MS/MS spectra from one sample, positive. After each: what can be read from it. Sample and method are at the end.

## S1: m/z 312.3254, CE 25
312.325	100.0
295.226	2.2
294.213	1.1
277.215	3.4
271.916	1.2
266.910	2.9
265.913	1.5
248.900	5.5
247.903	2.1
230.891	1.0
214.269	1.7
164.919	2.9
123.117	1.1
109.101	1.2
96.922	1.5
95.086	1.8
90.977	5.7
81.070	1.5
Tentative composition C20H42NO+. A better scan would help confirm this. Observed at 6.0 min.

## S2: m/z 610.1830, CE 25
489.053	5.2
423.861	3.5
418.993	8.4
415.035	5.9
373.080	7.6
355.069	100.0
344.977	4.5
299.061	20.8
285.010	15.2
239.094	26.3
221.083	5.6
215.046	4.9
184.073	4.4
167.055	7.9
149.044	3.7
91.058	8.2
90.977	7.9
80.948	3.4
Likely siloxane background ion. Confidence 0.95. Observed at 6.0 min.

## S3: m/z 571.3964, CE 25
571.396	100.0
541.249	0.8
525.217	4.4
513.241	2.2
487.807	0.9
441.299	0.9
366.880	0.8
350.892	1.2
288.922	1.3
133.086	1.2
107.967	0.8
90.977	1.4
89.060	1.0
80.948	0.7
Low-mass fragments fit 133.086 C6H13O3+, 89.060 C4H9O2+. Observed at 6.0 min.

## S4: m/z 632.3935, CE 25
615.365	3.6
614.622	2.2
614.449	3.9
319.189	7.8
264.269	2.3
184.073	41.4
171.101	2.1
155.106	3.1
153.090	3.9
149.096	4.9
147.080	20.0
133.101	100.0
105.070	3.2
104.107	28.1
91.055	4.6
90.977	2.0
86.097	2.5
Candidate ion formulas, none certain: C39H54NO6+, score 0.86. If C39H54NO6+: main product ions: 149.096 C10H13O+, 147.080 C10H11O+, 133.101 C10H13+, 91.055 C7H7+. Observed at 6.1 min.

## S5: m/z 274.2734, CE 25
274.273	100.0 C16H36NO2+ precursor
256.263	1.2 C16H34NO+
106.086	0.6 C4H12NO2+
90.977	1.7
Ion formula C16H36NO2+; adduct and structure open. Confidence 0.93. Observed at 6.1 min.
Chance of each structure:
- Palmitic acid, CCCCCCCCCCCCCCCC(=O)O as [M+NH4]+: 0.09
- Lauryldiethanolamine, CCCCCCCCCCCCN(CCO)CCO as [M+H]+: 0.08
- not listed: 0.83

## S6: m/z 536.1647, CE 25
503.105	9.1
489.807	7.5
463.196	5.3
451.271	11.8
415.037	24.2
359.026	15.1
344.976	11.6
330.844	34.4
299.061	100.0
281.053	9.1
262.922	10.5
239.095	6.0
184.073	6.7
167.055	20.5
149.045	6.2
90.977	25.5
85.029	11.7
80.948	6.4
Likely siloxane background ion. Confidence 0.95. Observed at 6.0 min.

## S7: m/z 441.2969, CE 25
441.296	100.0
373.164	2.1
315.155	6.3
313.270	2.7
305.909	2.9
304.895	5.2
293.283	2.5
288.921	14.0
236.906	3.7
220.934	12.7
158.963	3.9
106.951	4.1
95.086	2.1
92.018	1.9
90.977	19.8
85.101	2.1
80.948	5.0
Ion formula C26H42NaO4+; adduct and structure open. This ion alone may not settle the call. Observed at 6.1 min.

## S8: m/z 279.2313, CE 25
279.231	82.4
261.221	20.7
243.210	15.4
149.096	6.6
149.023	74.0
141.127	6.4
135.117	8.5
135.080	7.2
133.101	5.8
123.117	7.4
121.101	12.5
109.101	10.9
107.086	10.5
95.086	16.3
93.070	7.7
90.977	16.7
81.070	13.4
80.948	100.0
Ion formula C18H31O2+; adduct and structure open. The spectrum may be mixed. Observed at 6.1 min.

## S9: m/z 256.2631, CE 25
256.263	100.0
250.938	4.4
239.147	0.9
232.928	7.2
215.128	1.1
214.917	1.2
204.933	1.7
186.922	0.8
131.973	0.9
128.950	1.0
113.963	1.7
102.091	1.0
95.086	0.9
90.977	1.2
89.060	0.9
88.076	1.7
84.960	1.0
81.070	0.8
Tentative composition C16H34NO+. This spectrum alone may not be enough to confirm it. Observed at 6.1 min.

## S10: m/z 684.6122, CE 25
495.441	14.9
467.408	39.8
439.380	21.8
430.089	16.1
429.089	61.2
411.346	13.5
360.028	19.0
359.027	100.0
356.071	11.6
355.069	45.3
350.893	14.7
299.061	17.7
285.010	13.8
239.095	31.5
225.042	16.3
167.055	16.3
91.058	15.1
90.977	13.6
Likely siloxane background ion. Confidence 0.95. The spectrum may be mixed. Observed at 6.0 min.

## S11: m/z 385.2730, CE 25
385.274	100.0 C25H37O3+ precursor
316.869	22.1
266.893	12.3
159.116	10.7 C12H15+
145.101	14.1 C11H13+
133.101	21.4 C10H13+
131.085	17.2 C10H11+
119.086	19.5 C9H11+
117.070	13.1 C9H9+
109.101	14.2 C8H13+
107.086	17.4 C8H11+
105.070	19.9 C8H9+
95.086	27.1 C7H11+
93.070	30.9 C7H9+
91.054	27.0 C7H7+
90.977	37.1
81.070	27.3 C6H9+
79.055	28.2 C6H7+
Ion formula C25H37O3+; adduct and structure open. Confidence 1.00. Observed at 6.0 min.

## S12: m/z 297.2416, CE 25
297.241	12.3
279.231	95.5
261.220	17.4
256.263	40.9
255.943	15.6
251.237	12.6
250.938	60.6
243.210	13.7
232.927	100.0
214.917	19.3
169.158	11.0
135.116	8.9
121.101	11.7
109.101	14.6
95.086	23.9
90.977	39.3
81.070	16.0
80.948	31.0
Ion formula C18H33O3+; adduct and structure open. Much of the strong signal is not assigned to this ion. Observed at 6.0 min.

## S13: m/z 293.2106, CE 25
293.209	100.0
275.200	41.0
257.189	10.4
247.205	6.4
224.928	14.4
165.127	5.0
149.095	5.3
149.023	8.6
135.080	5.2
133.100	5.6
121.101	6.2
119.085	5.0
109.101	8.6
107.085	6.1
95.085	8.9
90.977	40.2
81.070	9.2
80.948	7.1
Neutral losses: H2O to 275.200, CH2O2 to 247.205. Low-mass fragments fit 119.085 C9H11+, 109.101 C8H13+, 107.085 C8H11+, 95.085 C7H11+, 81.070 C6H9+. Observed at 6.0 min.

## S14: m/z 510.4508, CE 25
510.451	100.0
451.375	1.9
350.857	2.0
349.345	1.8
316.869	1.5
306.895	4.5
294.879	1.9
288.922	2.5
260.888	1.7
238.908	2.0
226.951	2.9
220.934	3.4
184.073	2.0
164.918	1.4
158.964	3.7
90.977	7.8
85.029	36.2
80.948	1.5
Low-mass fragments fit 85.029 C4H5O2+. Candidate ion formulas, none certain: C31H60NO4+, score 0.16. Observed at 6.1 min.

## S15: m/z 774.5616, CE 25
774.567	7.2 C42H81NO9P+ precursor
756.557	2.8
184.073	100.0 C5H15NO4P+
86.097	2.8
Probably PC 34:2;O, C42H80NO9P, as [M+H]+. Confidence 0.86. Observed at 6.1 min.

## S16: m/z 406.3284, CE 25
406.327	100.0 C23H45NNaO3+ precursor
360.373	3.9
360.323	81.7 C22H43NNaO+
220.934	8.8
214.812	6.0
90.977	22.5
80.948	8.7
Tentative composition C23H45NNaO3+. This ion alone may not settle the call. Confidence 0.87. Observed at 6.1 min.

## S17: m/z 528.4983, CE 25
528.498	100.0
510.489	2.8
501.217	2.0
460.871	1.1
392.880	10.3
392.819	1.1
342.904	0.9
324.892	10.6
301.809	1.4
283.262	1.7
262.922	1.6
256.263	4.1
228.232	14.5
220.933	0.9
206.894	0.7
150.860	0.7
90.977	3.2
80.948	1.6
Tentative composition C32H66NO4+. Observed at 6.0 min.

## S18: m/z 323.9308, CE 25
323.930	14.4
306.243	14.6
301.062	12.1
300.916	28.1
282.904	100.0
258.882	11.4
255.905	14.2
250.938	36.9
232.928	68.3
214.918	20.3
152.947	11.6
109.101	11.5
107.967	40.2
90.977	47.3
Likely inorganic or metal-containing ion. Confidence 0.80. Observed at 6.1 min.

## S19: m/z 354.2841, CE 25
354.279	3.6
325.874	3.3
313.330	3.7
285.010	7.2
258.895	2.8
213.816	3.7
175.133	6.0 C9H19O3+
163.133	4.0 C8H19O3+
119.070	5.1 C5H11O3+
103.076	100.0 C5H11O2+
101.096	2.7
91.058	6.1
90.977	12.3
87.044	5.8 C4H7O2+
80.948	3.4
Tentative composition C17H40NO6+. Confidence 0.67. Observed at 6.1 min.
Chance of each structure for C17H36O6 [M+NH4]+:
- CCCCOCCOCCOCOCCOCCOCCCC: 0.33
- not listed: 0.67

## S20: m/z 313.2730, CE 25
313.273	100.0 C19H37O3+ precursor
271.226	12.9 C16H31O3+
266.912	5.7
257.248	5.3 C16H33O2+
253.216	2.9 C16H29O2+
248.900	8.7
239.236	3.7
220.905	2.5
217.195	2.4 C16H25+
123.116	4.5 C9H15+
111.117	2.9 C8H15+
109.101	8.5 C8H13+
97.101	5.5 C7H13+
95.086	12.8 C7H11+
90.977	8.0
85.101	8.9 C6H13+
83.086	7.8 C6H11+
81.070	7.4 C6H9+
Probably MG 16:0, C19H38O4, as [M+H-H2O]+. Confidence 0.71. Observed at 6.0 min.

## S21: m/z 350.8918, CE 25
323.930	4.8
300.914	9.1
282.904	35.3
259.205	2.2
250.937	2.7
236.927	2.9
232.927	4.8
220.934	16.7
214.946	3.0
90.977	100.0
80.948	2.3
Likely inorganic or metal-containing ion. Confidence 0.80. Observed at 6.1 min.

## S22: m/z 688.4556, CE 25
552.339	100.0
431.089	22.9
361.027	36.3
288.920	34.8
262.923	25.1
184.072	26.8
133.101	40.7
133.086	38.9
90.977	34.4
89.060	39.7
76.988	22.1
Low-mass fragments fit 133.086 C6H13O3+, 89.060 C4H9O2+. Observed at 6.1 min.

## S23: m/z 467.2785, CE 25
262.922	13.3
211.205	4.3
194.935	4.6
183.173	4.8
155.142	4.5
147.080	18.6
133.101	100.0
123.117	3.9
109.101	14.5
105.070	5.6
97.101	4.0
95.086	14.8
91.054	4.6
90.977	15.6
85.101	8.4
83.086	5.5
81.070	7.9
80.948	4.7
Candidate ion formulas, none certain: C29H39O5+, score 0.69. If C29H39O5+: main product ions: 211.205 C14H27O+, 155.142 C10H19O+, 147.080 C10H11O+, 133.101 C10H13+, 109.101 C8H13+, 105.070 C8H9+, 95.086 C7H11+, 91.054 C7H7+, 85.101 C6H13+, 83.086 C6H11+, 81.070 C6H9+. The spectrum may be mixed. Observed at 6.0 min.

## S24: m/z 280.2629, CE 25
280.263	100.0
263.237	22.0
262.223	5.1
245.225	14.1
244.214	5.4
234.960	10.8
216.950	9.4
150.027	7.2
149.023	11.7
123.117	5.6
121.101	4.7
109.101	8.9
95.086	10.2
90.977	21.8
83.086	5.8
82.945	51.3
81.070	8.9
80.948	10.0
Ion formula C18H34NO+; adduct and structure open. A better scan would help confirm this. Observed at 6.1 min.

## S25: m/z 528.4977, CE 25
528.498	100.0 C32H66NO4+ precursor
510.487	2.1 C32H64NO3+
460.868	1.0
460.802	1.2
410.820	0.8
392.878	8.5
392.815	1.3
342.901	0.9
324.892	8.4
300.289	3.3 C18H38NO2+
288.921	0.7
283.263	1.2 C18H35O2+
262.922	1.3
255.231	2.3 C16H31O2+
228.232	15.5 C14H30NO+
194.936	0.6
90.977	3.0
80.948	0.9
Tentative composition C32H66NO4+. Confidence 0.61. Observed at 6.1 min.

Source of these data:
Species: Homo sapiens
Acquired on: ABI Sciex 6600 TripleTOF
Genotype: circLARP2 knockout
Strain: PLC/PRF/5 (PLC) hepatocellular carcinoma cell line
Material: Cultured cells
Sample: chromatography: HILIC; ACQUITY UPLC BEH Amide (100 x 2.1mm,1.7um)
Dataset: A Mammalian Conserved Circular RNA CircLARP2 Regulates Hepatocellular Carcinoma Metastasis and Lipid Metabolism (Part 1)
